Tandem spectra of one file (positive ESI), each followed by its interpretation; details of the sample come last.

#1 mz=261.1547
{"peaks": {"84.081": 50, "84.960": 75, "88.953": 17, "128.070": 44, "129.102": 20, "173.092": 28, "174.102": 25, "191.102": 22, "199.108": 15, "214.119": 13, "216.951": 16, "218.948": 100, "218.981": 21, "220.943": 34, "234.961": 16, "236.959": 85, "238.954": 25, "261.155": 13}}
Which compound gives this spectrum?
Tentative composition C10H21N4O4+. A better scan would help confirm this. Much of the strong signal is not assigned to this ion. Elutes at 14 s.

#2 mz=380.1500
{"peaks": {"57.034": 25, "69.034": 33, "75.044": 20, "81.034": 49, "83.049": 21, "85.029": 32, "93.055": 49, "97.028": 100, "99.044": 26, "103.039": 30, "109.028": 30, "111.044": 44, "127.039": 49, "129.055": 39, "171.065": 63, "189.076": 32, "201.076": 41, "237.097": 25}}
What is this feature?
Tentative formulas, best first: C22H22NO5+ 0.47. Fragments with one fitting formula: 103.039 C4H7O3+, 93.055 C3H9O3+, 85.029 C4H5O2+, 75.044 C3H7O2+, 57.034 C3H5O+. Elutes at 32 s.

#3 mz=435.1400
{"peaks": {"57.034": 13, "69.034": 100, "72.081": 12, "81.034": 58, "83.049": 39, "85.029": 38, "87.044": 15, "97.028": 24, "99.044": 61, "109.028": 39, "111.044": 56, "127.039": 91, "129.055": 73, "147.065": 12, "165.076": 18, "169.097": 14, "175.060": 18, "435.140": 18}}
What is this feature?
Tentative formulas, best first: C20H23N2O9+ 0.18; C21H27N2O4S2+ 0.10. Fragments with one fitting formula: 87.044 C4H7O2+, 85.029 C4H5O2+, 72.081 C4H10N+, 57.034 C3H5O+. Elutes at 35 s.

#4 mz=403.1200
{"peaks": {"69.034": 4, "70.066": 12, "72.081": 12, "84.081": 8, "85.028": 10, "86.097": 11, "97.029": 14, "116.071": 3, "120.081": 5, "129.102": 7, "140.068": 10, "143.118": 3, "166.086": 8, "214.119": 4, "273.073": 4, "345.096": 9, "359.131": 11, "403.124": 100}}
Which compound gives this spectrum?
Mass differences fit CO2 to 359.131. Fragments with one fitting formula: 120.081 C8H10N+, 116.071 C5H10NO2+, 86.097 C5H12N+, 85.028 C4H5O2+, 84.081 C5H10N+, 72.081 C4H10N+, 70.066 C4H8N+. Elutes at 34 s.

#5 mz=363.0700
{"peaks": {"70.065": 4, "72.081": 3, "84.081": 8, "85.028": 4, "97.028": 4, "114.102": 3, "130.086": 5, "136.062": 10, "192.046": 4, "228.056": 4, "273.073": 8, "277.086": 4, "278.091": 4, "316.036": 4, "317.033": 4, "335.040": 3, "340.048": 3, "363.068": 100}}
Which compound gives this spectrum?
Mass differences fit C2H4 to 335.040. Fragments with one fitting formula: 114.102 C5H12N3+, 85.028 C4H5O2+, 84.081 C5H10N+, 72.081 C4H10N+, 70.065 C4H8N+. Elutes at 18 s.

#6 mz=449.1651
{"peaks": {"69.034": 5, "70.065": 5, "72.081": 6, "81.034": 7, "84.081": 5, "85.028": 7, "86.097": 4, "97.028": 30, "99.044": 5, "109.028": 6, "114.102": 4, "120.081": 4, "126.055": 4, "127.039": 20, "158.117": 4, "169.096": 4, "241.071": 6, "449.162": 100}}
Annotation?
Fragments with one fitting formula: 120.081 C8H10N+, 86.097 C5H12N+, 85.028 C4H5O2+, 84.081 C5H10N+, 72.081 C4H10N+, 70.065 C4H8N+. Elutes at 35 s.

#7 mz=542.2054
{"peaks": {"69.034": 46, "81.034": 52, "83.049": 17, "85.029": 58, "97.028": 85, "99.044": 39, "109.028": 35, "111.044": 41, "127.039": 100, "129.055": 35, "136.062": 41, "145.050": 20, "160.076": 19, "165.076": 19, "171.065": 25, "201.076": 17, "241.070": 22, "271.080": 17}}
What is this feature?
Fragments with one fitting formula: 85.029 C4H5O2+. Elutes at 33 s.

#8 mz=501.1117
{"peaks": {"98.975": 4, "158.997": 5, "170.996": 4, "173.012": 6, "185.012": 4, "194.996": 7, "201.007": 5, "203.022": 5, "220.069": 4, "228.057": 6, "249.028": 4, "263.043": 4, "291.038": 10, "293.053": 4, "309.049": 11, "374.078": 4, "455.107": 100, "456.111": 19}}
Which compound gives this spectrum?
Reads as metal adduct ion. Elutes at 20 s.

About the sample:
Species: Rattus norvegicus
Instrument: Q Exactive
This injection: material: feces
Study: ONR RatStudy
